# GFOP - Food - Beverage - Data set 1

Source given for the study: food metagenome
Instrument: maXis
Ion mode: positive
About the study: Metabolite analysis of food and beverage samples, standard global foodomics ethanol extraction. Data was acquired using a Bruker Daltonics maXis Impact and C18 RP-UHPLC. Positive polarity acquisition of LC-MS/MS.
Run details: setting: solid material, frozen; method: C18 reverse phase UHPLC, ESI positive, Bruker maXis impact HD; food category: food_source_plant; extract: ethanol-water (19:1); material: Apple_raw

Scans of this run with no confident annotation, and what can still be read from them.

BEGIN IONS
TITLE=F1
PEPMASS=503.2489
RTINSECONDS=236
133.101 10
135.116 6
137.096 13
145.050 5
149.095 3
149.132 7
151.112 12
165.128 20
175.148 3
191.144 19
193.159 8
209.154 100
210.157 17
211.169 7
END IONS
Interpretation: [M+H]+ of C24H38O11; a weak lead is CC1=C(C=CC(C)OC2OC(COC3OCC(O)C(O)C3O)C(O)C(O)C2O)C(C)(C)CC(=O)C1 or something close to it. Likely class: Fatty Acyls.
Candidates for C24H38O11 [M+H]+, with the chance of each: CC1=C(C=CC(C)OC2OC(COC3OCC(O)C(O)C3O)C(O)C(O)C2O)C(C)(C)CC(=O)C1, p=0.25 | CC1=CC(=O)CC(C)(C)C1C=CC(C)OC1OC(COC2OC(CO)C(O)C2O)C(O)C(O)C1O, p=0.07 | CC1=C(C=CC(C)OC2OC(CO)C(O)C(O)C2OC2OCC(O)(CO)C2O)C(C)(C)CC(=O)C1, p=0.05 | 3-Oxo-alpha-ionol 9-[apiosyl-(1->6)-glucoside], CC1=CC(=O)CC(C)(C)C1C=CC(C)OC1OC(COC2OCC(O)(CO)C2O)C(O)C(O)C1O, p=0.03 | none of these, p=0.60
Peak formulas, by exact mass: 133.101 = C10H13+ | 135.116 = C10H15+ | 137.096 = C9H13O+ | 145.050 = C6H9O4+ | 149.132 = C11H17+ | 151.112 = C10H15O+ | 165.128 = C11H17O+ | 191.144 = C13H19O+ | 193.159 = C13H21O+ | 209.154 = C13H21O2+ | 211.169 = C13H23O2+

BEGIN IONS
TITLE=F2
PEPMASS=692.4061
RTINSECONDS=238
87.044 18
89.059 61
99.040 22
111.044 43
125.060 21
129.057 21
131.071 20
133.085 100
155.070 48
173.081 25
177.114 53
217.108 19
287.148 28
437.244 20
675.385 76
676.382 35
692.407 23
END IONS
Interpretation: Composition C30H62NO16+; not identified further.

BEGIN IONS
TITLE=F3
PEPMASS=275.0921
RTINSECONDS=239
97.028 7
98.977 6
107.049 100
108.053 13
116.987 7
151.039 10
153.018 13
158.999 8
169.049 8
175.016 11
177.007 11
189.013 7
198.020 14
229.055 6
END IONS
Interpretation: Likely phloretin, O=C(CCc1ccc(O)cc1)c1c(O)cc(O)cc1O (C15H14O5, [M+H]+). Likely class: Linear 1,3-diarylpropanoids. This scan alone may not settle the call.
Candidates for C15H14O5 [M+H]+, with the chance of each: phloretin, O=C(CCc1ccc(O)cc1)c1c(O)cc(O)cc1O, p=0.87 | none of these, p=0.13
Peak formulas, by exact mass: 97.028 = C5H5O2+ (C10H10O3 lost) | 107.049 = C7H7O+ hydroxybenzyl | 151.039 = C8H7O3+ (C7H8O2 lost) | 153.018 = C7H5O4+ (piece *C(=O)c1c(O)cc(O)cc1O)

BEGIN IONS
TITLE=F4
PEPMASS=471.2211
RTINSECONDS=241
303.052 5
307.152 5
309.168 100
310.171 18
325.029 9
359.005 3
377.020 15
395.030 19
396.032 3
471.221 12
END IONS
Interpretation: Ion formula probably C21H36NaO10+.
Peak formulas, by exact mass: 307.152 = C15H24NaO5+ (C6H12O5 lost) | 309.168 = C15H26NaO5+ (C6H10O5 lost) | 471.221 = C21H36NaO10+ (precursor)

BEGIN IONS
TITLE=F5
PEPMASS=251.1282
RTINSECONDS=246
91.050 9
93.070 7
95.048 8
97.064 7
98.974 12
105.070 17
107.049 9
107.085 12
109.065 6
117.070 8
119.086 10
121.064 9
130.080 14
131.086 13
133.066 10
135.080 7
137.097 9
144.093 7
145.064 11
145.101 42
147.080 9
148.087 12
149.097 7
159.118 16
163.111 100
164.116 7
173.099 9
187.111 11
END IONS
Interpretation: Ion C14H19O4+, likely [M+H]+ of C14H18O4; structure open.
Peak formulas, by exact mass: 93.070 = C7H9+ (C7H10O4 lost) | 97.064 = C6H9O+ (C8H10O3 lost) | 105.070 = C8H9+ (C6H10O4 lost) | 107.049 = C7H7O+ (C7H12O3 lost) | 107.085 = C8H11+ (C6H8O4 lost) | 109.065 = C7H9O+ (C7H10O3 lost) | 117.070 = C9H9+ (C5H10O4 lost) | 119.086 = C9H11+ (C5H8O4 lost) | 121.064 = C8H9O+ (C6H10O3 lost) | 131.086 = C10H11+ (C4H8O4 lost) | 133.066 = C9H9O+ (C5H10O3 lost) | 135.080 = C9H11O+ (C5H8O3 lost) | 137.097 = C9H13O+ (C5H6O3 lost) | 145.064 = C10H9O+ (C4H10O3 lost) | 145.101 = C11H13+ (C3H6O4 lost) | 147.080 = C10H11O+ (C4H8O3 lost) | 149.097 = C10H13O+ (C4H6O3 lost) | 159.118 = C12H15+ (C2H4O4 lost) | 163.111 = C11H15O+ (C3H4O3 lost) | 187.111 = C13H15O+ (CH2O2 + H2O lost)

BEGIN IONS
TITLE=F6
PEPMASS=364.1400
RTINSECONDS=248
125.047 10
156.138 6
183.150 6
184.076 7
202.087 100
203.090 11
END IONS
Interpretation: Ion C18H22NO7+, likely [M+H]+ of C18H21NO7; structure open.
Peak formulas, by exact mass: 125.047 = C6H7NO2+• | 184.076 = C12H10NO+ (C6H12O6 lost) | 202.087 = C12H12NO2+ (C6H10O5 lost)

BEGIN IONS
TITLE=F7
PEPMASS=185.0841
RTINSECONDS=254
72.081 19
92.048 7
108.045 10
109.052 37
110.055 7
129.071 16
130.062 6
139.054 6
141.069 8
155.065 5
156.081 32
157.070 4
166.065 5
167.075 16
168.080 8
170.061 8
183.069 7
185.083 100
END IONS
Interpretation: Low-mass fragments fit 156.081 C11H10N+, 72.081 C4H10N+. No confident formula. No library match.

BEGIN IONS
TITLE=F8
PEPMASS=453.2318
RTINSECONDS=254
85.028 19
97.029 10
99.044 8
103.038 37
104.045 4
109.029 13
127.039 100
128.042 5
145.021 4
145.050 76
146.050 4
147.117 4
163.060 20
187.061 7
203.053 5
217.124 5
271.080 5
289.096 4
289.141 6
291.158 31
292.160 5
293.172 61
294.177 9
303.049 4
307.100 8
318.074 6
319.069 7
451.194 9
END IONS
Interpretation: Low-mass fragments fit 163.060 C6H11O5+, 145.050 C6H9O4+, 127.039 C6H7O3+, 109.029 C6H5O2+, 99.044 C5H7O2+, 97.029 C5H5O2+, 85.028 C4H5O2+. Commonly read as 163.060 (hexose oxonium), though other structures fit. No confident formula. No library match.

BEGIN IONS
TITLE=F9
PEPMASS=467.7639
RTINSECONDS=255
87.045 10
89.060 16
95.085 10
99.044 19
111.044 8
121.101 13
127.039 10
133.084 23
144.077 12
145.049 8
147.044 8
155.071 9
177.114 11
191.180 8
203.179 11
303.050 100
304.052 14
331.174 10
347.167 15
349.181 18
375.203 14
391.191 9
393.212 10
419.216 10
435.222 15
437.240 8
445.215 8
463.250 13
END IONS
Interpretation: Low-mass fragments fit 144.077 C5H10N3O2+, 127.039 C6H7O3+, 121.101 C9H13+, 111.044 C6H7O2+, 99.044 C5H7O2+, 95.085 C7H11+, 87.045 C4H7O2+. No confident formula. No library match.

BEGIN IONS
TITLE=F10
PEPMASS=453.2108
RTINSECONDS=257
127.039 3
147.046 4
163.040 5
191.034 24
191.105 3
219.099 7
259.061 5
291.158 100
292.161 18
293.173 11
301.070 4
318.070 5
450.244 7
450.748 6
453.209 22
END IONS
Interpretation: Ion C21H34NaO9+, likely [M+Na]+ of C21H34O9; structure open.
Peak formulas, by exact mass: 163.040 = C9H7O3+ | 191.034 = C10H7O4+ | 219.099 = C11H16NaO3+ | 291.158 = C15H24NaO4+ (C6H10O5 lost) | 293.173 = C15H26NaO4+ (C6H8O5 lost) | 453.209 = C21H34NaO9+ (precursor)

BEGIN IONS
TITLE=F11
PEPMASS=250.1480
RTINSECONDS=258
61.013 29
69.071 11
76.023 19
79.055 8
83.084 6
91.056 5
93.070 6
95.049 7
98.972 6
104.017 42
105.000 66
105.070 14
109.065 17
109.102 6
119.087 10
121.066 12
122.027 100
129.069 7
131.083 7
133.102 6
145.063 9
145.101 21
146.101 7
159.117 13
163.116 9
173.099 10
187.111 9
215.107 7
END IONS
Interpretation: No confident formula. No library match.

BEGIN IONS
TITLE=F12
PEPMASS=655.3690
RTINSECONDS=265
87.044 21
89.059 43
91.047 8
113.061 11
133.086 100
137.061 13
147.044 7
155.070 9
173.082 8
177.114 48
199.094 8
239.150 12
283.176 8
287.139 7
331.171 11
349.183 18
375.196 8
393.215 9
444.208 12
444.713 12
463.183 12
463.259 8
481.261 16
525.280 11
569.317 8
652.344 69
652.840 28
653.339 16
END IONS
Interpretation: Low-mass fragments fit 155.070 C8H11O3+, 133.086 C6H13O3+, 87.044 C4H7O2+. Commonly read as 133.086 (polyethylene glycol unit), though other structures fit. No confident formula. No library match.

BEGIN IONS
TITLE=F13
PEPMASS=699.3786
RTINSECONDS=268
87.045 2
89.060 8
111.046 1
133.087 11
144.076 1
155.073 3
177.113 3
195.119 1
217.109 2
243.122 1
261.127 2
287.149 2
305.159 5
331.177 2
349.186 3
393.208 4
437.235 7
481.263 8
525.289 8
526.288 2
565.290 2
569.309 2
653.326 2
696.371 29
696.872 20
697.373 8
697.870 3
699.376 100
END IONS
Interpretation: Low-mass fragments fit 133.087 C6H13O3+, 89.060 C4H9O2+. Commonly read as 133.087 (polyethylene glycol unit), 89.060 (polyethylene glycol unit), though other structures fit. No confident formula. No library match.

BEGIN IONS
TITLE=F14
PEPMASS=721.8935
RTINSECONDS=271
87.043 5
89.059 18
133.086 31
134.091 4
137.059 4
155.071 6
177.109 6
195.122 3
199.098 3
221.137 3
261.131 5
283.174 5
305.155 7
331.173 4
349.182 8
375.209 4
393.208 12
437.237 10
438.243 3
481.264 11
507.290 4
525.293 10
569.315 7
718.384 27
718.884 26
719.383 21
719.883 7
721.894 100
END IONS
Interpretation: Low-mass fragments fit 155.071 C8H11O3+, 133.086 C6H13O3+. Commonly read as 133.086 (polyethylene glycol unit), though other structures fit. No confident formula. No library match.

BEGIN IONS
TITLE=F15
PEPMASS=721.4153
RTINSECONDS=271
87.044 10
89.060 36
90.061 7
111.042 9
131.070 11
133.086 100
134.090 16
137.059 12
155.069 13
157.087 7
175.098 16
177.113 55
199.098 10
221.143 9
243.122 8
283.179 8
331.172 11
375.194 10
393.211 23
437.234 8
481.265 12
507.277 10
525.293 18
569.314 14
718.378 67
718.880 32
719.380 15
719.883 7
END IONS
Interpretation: Low-mass fragments fit 133.086 C6H13O3+, 89.060 C4H9O2+, 87.044 C4H7O2+. Commonly read as 133.086 (polyethylene glycol unit), 89.060 (polyethylene glycol unit), though other structures fit. No confident formula. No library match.

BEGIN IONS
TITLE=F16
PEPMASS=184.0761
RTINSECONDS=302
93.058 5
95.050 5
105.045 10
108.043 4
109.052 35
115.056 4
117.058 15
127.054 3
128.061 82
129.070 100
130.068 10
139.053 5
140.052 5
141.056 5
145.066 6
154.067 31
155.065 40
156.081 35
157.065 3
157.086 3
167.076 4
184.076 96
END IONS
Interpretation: Ion formula probably C12H10NO+. This spectrum alone may not be enough to confirm it.
Peak formulas, by exact mass: 95.050 = C6H7O+ (C6H3N lost) | 109.052 = C6H7NO+• | 117.058 = C8H7N+• | 128.061 = C10H8+• | 129.070 = C10H9+ (C2HNO lost) | 156.081 = C11H10N+ (CO lost) | 184.076 = C12H10NO+ (precursor)

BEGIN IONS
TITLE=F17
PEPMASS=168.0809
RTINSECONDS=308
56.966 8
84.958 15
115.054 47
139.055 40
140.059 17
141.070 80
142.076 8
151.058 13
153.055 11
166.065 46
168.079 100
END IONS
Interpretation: Ion formula probably C12H10N+. This ion alone may not settle the call.
Peak formulas, by exact mass: 115.054 = C9H7+ (C3H3N lost) | 139.055 = C11H7+ (CH3N lost) | 141.070 = C11H9+ (HCN lost) | 168.079 = C12H10N+ (precursor)

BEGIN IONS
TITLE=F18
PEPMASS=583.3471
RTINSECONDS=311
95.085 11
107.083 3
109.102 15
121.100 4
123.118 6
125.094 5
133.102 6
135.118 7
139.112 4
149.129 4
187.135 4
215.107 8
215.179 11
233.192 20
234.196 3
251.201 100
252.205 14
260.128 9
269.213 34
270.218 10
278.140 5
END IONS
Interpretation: Low-mass fragments fit 109.102 C8H13+, 95.085 C7H11+. No confident formula. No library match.

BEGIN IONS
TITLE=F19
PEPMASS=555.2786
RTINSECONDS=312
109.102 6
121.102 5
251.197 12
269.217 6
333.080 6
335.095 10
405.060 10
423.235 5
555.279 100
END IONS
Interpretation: Ion formula probably C26H44NaO11+.
Peak formulas, by exact mass: 109.102 = C8H13+ | 121.102 = C9H13+ | 333.080 = C11H18NaO10+ | 335.095 = C11H20NaO10+ | 423.235 = C21H36NaO7+ (C5H8O4 lost) | 555.279 = C26H44NaO11+ (precursor)
